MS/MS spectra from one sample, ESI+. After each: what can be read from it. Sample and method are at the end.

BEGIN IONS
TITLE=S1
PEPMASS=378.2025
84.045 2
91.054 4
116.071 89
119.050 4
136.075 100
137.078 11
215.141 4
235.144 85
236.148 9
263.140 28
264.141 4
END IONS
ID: Tentatively Tyr-Val-Pro, CC(C)C(NC(=O)C(N)Cc1ccc(O)cc1)C(=O)N1CCCC1C(=O)O or a related isomer (C19H27N3O5, [M+H]+). tR 1.6 min.
Peak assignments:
m/z 235.144 C13H19N2O2+ (loss of C6H9NO3)
m/z 136.075 C8H10NO+
m/z 119.050 C8H7O+
m/z 116.071 C5H10NO2+
m/z 91.054 C7H7+
Candidates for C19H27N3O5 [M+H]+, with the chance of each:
Val-Tyr-Pro, CC(C)C(N)C(=O)NC(Cc1ccc(O)cc1)C(=O)N1CCCC1C(=O)O, p=27%
Tyr-Val-Pro, CC(C)C(NC(=O)C(N)Cc1ccc(O)cc1)C(=O)N1CCCC1C(=O)O, p=20%
not listed, p=53%

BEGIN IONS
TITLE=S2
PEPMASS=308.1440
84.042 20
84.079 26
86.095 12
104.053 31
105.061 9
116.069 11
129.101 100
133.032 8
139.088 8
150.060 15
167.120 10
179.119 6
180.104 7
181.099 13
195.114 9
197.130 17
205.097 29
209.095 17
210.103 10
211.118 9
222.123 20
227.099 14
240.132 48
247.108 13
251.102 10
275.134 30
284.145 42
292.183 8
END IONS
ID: Small ions: 116.069 C5H10NO2+, 84.079 C5H10N+. Often a marker: 84.079 (lysine or pipecolate immonium); isomers are possible. No confident formula. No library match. tR 1.5 min.

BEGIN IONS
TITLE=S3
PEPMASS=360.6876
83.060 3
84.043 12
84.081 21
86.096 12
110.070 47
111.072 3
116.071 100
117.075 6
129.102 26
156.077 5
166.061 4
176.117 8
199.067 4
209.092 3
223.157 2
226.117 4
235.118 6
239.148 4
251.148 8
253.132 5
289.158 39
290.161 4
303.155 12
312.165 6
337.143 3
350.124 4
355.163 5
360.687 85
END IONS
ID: Small ions: 116.071 C5H10NO2+, 86.096 C5H12N+, 84.081 C5H10N+. Often a marker: 84.081 (lysine or pipecolate immonium); isomers are possible. No confident formula. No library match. tR 1.5 min.

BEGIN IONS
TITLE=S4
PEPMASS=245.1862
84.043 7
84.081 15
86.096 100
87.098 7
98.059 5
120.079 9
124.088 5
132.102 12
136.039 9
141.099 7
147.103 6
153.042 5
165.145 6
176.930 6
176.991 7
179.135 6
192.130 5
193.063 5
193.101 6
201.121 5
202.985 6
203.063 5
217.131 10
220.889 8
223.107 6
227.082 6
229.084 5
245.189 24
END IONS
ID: Tentatively H-Leu-Ile-OH, CCC(C)C(NC(=O)C(N)CC(C)C)C(=O)O or a related isomer (C12H24N2O3, [M+H]+). Likely class: Carboxylic acids and derivatives. tR 1.5 min.
Peak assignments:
m/z 132.102 C6H14NO2+ (loss of C6H11NO)
m/z 98.059 C5H8NO+ (loss of C7H17NO2)
m/z 86.096 C5H12N+ (loss of C7H13NO3)
m/z 84.081 C5H10N+ (loss of C7H15NO3)
m/z 84.043 C4H6NO+ (loss of C8H19NO2)
Candidates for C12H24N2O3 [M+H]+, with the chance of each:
Leucylleucine, CC(C)CC(N)C(=O)NC(CC(C)C)C(=O)O, p=12%
H-Leu-Ile-OH, CCC(C)C(NC(=O)C(N)CC(C)C)C(=O)O, p=8%
H-Ile-Leu-OH, CCC(C)C(N)C(=O)NC(CC(C)C)C(=O)O, p=3%
not listed, p=77%

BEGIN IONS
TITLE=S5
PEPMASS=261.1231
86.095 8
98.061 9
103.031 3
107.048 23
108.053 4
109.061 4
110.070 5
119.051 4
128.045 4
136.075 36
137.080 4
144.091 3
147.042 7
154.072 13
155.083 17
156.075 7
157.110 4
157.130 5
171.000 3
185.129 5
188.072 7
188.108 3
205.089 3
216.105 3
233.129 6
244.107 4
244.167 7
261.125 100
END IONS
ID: Composition C14H17N2O3+; not identified further. A better scan would help confirm this. tR 1.4 min.

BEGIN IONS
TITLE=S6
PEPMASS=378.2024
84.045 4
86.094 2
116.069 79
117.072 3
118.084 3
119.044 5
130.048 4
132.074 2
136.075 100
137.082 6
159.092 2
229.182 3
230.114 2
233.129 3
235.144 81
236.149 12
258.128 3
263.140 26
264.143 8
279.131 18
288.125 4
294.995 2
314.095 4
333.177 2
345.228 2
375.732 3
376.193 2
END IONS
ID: Tentatively Tyr-Val-Pro, CC(C)C(NC(=O)C(N)Cc1ccc(O)cc1)C(=O)N1CCCC1C(=O)O or a related isomer (C19H27N3O5, [M+H]+). tR 1.4 min.
Peak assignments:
m/z 279.131 C14H19N2O4+ (loss of C5H9NO)
m/z 235.144 C13H19N2O2+ (loss of C6H9NO3)
m/z 136.075 C8H10NO+
m/z 130.048 C5H8NO3+
m/z 119.044 C3H7N2O3+
m/z 116.069 C5H10NO2+
m/z 84.045 C4H6NO+
Candidates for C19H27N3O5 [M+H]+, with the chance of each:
Tyr-Val-Pro, CC(C)C(NC(=O)C(N)Cc1ccc(O)cc1)C(=O)N1CCCC1C(=O)O, p=69%
Val-Tyr-Pro, CC(C)C(N)C(=O)NC(Cc1ccc(O)cc1)C(=O)N1CCCC1C(=O)O, p=12%
not listed, p=19%

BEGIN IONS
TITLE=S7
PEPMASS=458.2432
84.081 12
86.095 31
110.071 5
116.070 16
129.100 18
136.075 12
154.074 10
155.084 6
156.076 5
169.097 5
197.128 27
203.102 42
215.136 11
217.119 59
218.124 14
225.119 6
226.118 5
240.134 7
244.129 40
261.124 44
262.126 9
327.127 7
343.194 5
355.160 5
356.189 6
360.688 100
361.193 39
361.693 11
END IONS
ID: Small ions: 116.070 C5H10NO2+, 86.095 C5H12N+, 84.081 C5H10N+. Often a marker: 86.095 (leucine or isoleucine immonium); isomers are possible. No confident formula. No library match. tR 1.6 min.

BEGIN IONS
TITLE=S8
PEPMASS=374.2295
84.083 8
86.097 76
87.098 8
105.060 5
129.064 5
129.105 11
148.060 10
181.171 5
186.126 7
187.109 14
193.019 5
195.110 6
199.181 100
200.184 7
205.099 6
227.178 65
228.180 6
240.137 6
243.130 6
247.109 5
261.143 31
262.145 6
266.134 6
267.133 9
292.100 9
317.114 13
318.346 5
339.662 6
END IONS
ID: Ion C17H32N3O6+, likely [M+H]+ of C17H31N3O6; structure open. tR 1.4 min.
Peak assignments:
m/z 266.134 C9H20N3O6+ (loss of C8H12)
m/z 261.143 C11H21N2O5+ (loss of C6H11NO)
m/z 240.137 C16H18NO+ (loss of CH14N2O5)
m/z 199.181 C11H23N2O+ (loss of C6H9NO5)
m/z 187.109 C8H15N2O3+ (loss of C9H17NO3)
m/z 186.126 C13H16N+ (loss of C4H16N2O6)
m/z 148.060 C5H10NO4+
m/z 86.097 C5H12N+
Candidates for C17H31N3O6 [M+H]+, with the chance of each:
Leu-Leu-Glu, CC(C)CC(N)C(=O)NC(CC(C)C)C(=O)NC(CCC(=O)O)C(=O)O, p=20%
Ile-Ile-Glu, CCC(C)C(N)C(=O)NC(C(=O)NC(CCC(=O)O)C(=O)O)C(C)CC, p=9%
Ile-Leu-Glu, CCC(C)C(N)C(=O)NC(CC(C)C)C(=O)NC(CCC(=O)O)C(=O)O, p=7%
Leu-Ile-Glu, CCC(C)C(NC(=O)C(N)CC(C)C)C(=O)NC(CCC(=O)O)C(=O)O, p=5%
not listed, p=59%

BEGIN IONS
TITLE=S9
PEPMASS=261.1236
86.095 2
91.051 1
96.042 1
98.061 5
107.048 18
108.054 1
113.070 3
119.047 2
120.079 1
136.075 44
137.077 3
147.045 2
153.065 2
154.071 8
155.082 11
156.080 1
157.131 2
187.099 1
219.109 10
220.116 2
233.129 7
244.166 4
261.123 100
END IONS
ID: Tentatively cyclo(tyrosyl-prolyl), O=C1NC(Cc2ccc(O)cc2)C(=O)N2CCCC12 or a related isomer (C14H16N2O3, [M+H]+). A better scan would help confirm this. tR 1.6 min.
Peak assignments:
m/z 261.123 precursor
m/z 233.129 C13H17N2O2+ (loss of CO)
m/z 155.082 C7H11N2O2+ (loss of C7H6O)
m/z 153.065 C7H9N2O2+ (loss of C7H8O)
m/z 136.075 C8H10NO+ (loss of C6H7NO2)
m/z 113.070 C5H9N2O+ (loss of C9H8O2)
m/z 98.061 C5H8NO+ (loss of C9H9NO2)
Candidates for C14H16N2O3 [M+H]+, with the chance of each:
cyclo(tyrosyl-prolyl), O=C1NC(Cc2ccc(O)cc2)C(=O)N2CCCC12, p=53%
not listed, p=47%

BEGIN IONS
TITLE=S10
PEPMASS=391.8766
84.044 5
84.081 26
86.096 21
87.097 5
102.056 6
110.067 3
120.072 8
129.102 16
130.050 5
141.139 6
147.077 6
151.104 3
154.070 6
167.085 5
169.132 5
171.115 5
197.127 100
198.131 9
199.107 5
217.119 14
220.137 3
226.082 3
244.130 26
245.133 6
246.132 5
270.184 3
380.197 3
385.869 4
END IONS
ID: Small ions: 141.139 C8H17N2+, 102.056 C4H8NO2+, 86.096 C5H12N+, 84.081 C5H10N+. Often a marker: 86.096 (leucine or isoleucine immonium), 84.081 (lysine or pipecolate immonium); isomers are possible. No confident formula. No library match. tR 1.6 min.

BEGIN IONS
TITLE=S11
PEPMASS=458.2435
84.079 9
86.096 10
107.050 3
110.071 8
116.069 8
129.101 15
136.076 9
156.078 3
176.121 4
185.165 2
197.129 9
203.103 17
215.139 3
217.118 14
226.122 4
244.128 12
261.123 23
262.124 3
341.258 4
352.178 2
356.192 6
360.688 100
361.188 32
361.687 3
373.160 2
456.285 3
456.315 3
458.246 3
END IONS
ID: Small ions: 116.069 C5H10NO2+, 86.096 C5H12N+. No confident formula. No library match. tR 1.6 min.

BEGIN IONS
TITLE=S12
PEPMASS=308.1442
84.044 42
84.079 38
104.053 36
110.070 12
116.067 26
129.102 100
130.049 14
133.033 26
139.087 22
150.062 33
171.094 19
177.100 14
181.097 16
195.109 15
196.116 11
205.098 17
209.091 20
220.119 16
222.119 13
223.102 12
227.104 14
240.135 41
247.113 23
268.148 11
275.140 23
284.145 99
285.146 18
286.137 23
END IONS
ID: Small ions: 139.087 C7H11N2O+, 130.049 C5H8NO3+, 84.079 C5H10N+, 84.044 C4H6NO+. Often a marker: 84.079 (lysine or pipecolate immonium), 84.044 (glutamate or glutamine fragment); isomers are possible. No confident formula. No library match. tR 1.5 min.

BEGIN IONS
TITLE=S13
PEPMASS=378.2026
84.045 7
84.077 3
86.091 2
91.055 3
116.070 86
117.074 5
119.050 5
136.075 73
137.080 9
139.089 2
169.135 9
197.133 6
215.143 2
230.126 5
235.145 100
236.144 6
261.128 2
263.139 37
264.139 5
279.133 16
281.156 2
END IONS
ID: Tentatively Tyr-Val-Pro, CC(C)C(NC(=O)C(N)Cc1ccc(O)cc1)C(=O)N1CCCC1C(=O)O or a related isomer (C19H27N3O5, [M+H]+). tR 1.5 min.
Peak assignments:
m/z 279.133 C14H19N2O4+ (loss of C5H9NO)
m/z 264.139 C18H18NO+ (loss of CH10N2O4)
m/z 263.139 C14H19N2O3+ (loss of C5H9NO2)
m/z 236.144 C17H18N+ (loss of C2H10N2O5)
m/z 235.145 C13H19N2O2+ (loss of C6H9NO3)
m/z 230.126 C13H16N3O+ (loss of C6H12O4)
m/z 197.133 C15H17+ (loss of C4H11N3O5)
m/z 136.075 C8H10NO+
m/z 116.070 C5H10NO2+
m/z 84.045 C4H6NO+
Candidates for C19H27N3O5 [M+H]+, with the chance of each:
Tyr-Val-Pro, CC(C)C(NC(=O)C(N)Cc1ccc(O)cc1)C(=O)N1CCCC1C(=O)O, p=69%
Val-Tyr-Pro, CC(C)C(N)C(=O)NC(Cc1ccc(O)cc1)C(=O)N1CCCC1C(=O)O, p=12%
not listed, p=19%

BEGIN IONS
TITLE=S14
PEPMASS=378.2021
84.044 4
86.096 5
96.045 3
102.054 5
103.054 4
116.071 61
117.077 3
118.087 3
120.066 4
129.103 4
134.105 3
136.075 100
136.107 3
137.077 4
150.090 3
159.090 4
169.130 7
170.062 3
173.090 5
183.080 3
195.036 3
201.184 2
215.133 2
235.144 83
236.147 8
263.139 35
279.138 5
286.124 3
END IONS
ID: Tentatively Tyr-Val-Pro, CC(C)C(NC(=O)C(N)Cc1ccc(O)cc1)C(=O)N1CCCC1C(=O)O or a related isomer (C19H27N3O5, [M+H]+). tR 1.5 min.
Peak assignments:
m/z 263.139 C14H19N2O3+ (loss of C5H9NO2)
m/z 235.144 C13H19N2O2+ (loss of C6H9NO3)
m/z 136.075 C8H10NO+
m/z 116.071 C5H10NO2+
m/z 102.054 C4H8NO2+
m/z 86.096 C5H12N+
m/z 84.044 C4H6NO+
Candidates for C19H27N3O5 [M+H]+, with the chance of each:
Val-Tyr-Pro, CC(C)C(N)C(=O)NC(Cc1ccc(O)cc1)C(=O)N1CCCC1C(=O)O, p=27%
Tyr-Val-Pro, CC(C)C(NC(=O)C(N)Cc1ccc(O)cc1)C(=O)N1CCCC1C(=O)O, p=20%
not listed, p=53%

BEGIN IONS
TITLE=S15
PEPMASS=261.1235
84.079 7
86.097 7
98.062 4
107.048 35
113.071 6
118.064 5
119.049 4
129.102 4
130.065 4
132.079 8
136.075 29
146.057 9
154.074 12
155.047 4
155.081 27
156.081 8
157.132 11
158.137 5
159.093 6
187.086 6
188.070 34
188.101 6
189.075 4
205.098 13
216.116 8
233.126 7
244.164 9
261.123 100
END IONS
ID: Likely cyclo(tyrosyl-prolyl), O=C1NC(Cc2ccc(O)cc2)C(=O)N2CCCC12 or a close isomer (C14H16N2O3, [M+H]+). tR 1.4 min.
Peak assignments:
m/z 261.123 precursor
m/z 233.126 C13H17N2O2+ (loss of CO)
m/z 188.070 C11H10NO2+ (loss of C3H7NO)
m/z 187.086 C11H11N2O+ (loss of C3H6O2)
m/z 156.081 C11H10N+ (loss of C3H7NO3)
m/z 155.081 C7H11N2O2+ (loss of C7H6O)
m/z 154.074 C7H10N2O2+•
m/z 136.075 C8H10NO+ (loss of C6H7NO2)
m/z 130.065 C9H8N+ (loss of C5H9NO3)
m/z 129.102 C6H13N2O+ (loss of C8H4O2)
m/z 119.049 C8H7O+ (loss of C6H10N2O2)
m/z 118.064 C8H8N+ (loss of C6H9NO3)
m/z 113.071 C5H9N2O+ (loss of C9H8O2)
m/z 107.048 C7H7O+ (loss of C7H10N2O2)
m/z 86.097 C5H12N+ (loss of C9H5NO3)
m/z 84.079 C5H10N+ (loss of C9H7NO3)
Candidates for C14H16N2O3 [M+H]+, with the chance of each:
cyclo(tyrosyl-prolyl), O=C1NC(Cc2ccc(O)cc2)C(=O)N2CCCC12, p=90%
not listed, p=10%

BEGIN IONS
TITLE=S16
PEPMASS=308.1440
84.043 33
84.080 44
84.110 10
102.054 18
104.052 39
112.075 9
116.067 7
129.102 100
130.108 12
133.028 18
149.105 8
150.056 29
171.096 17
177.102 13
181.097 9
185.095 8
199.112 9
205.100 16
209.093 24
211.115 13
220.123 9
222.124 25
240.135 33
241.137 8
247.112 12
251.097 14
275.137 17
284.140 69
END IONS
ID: Small ions: 102.054 C4H8NO2+, 84.080 C5H10N+. Often a marker: 84.080 (lysine or pipecolate immonium); isomers are possible. No confident formula. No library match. tR 1.5 min.

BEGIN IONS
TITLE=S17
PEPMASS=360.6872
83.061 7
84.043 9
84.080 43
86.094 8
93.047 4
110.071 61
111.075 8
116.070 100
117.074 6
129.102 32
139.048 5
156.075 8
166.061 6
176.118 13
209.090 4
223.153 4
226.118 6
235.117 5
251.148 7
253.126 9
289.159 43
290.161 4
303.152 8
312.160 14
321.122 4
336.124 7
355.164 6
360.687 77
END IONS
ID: Small ions: 116.070 C5H10NO2+, 84.080 C5H10N+, 83.061 C4H7N2+. Often a marker: 84.080 (lysine or pipecolate immonium); isomers are possible. No confident formula. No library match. tR 1.5 min.

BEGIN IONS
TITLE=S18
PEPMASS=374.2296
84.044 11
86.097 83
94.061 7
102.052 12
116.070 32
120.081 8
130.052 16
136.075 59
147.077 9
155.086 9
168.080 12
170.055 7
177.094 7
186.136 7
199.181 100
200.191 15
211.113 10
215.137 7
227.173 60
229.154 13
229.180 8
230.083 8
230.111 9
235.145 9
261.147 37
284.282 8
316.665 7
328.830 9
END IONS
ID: Tentative composition C17H32N3O6+. A better scan would help confirm this. tR 1.5 min.
Peak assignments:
m/z 261.147 C16H21O3+ (loss of CH11N3O3)
m/z 230.111 C9H16N3O4+ (loss of C8H16O2)
m/z 229.154 C11H21N2O3+ (loss of C6H11NO3)
m/z 227.173 C12H23N2O2+ (loss of C5H9NO4)
m/z 215.137 C10H19N2O3+ (loss of C7H13NO3)
m/z 199.181 C11H23N2O+ (loss of C6H9NO5)
m/z 170.055 C6H8N3O3+
m/z 168.080 C12H10N+
m/z 147.077 C5H11N2O3+
m/z 136.075 C8H10NO+
m/z 130.052 C8H6N2+•
m/z 120.081 C8H10N+
m/z 116.070 C5H10NO2+
m/z 86.097 C5H12N+
m/z 84.044 C4H6NO+
Candidates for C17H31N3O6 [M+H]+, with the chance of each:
Leu-Leu-Glu, CC(C)CC(N)C(=O)NC(CC(C)C)C(=O)NC(CCC(=O)O)C(=O)O, p=14%
Ile-Leu-Glu, CCC(C)C(N)C(=O)NC(CC(C)C)C(=O)NC(CCC(=O)O)C(=O)O, p=5%
not listed, p=81%

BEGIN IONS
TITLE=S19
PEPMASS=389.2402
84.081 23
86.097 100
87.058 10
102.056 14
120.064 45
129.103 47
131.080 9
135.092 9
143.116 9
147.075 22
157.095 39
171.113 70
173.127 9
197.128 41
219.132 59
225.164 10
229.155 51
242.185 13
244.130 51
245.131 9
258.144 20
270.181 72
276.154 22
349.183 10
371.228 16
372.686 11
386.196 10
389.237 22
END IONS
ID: Tentative composition C17H33N4O6+. tR 1.6 min.
Peak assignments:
m/z 389.237 precursor
m/z 371.228 C17H31N4O5+ (loss of H2O)
m/z 276.154 C11H22N3O5+ (loss of C6H11NO)
m/z 270.181 C13H24N3O3+ (loss of C4H9NO3)
m/z 258.144 C11H20N3O4+ (loss of C6H13NO2)
m/z 242.185 C12H24N3O2+ (loss of C5H9NO4)
m/z 229.155 C11H21N2O3+ (loss of C6H12N2O3)
m/z 219.132 C9H19N2O4+ (loss of C8H14N2O2)
m/z 197.128 C10H17N2O2+ (loss of C7H16N2O4)
m/z 171.113 C8H15N2O2+
m/z 147.075 C5H11N2O3+
m/z 143.116 C7H15N2O+
m/z 135.092 C8H11N2+
m/z 129.103 C6H13N2O+
m/z 86.097 C5H12N+
m/z 84.081 C5H10N+
Candidates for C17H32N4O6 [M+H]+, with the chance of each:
CC(C)CC(N)C(=O)NCC(=O)NC(C(=O)NC(C(=O)O)C(C)O)C(C)C (in silico), p=6%
CC(N)C(=O)NC(C(=O)NC(C(=O)NC(C(=O)O)C(C)O)C(C)C)C(C)C, p=4%
CCC(C)C(N)C(=O)NCC(=O)NC(C(=O)NC(C(=O)O)C(C)O)C(C)C (in silico), p=3%
not listed, p=87%

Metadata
Study organism: Homo sapiens
MS platform: maXis
Extract: SPE, 100% methanol elution
Material: culture supernatant
Method: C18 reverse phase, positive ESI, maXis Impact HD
Medium: tryptic soy broth
Setting: aerobic
Strain: Klebsiella oxytoca MIT 10-5242
Title: HMP cultures full set
Tags: bacteria, cultures, gut
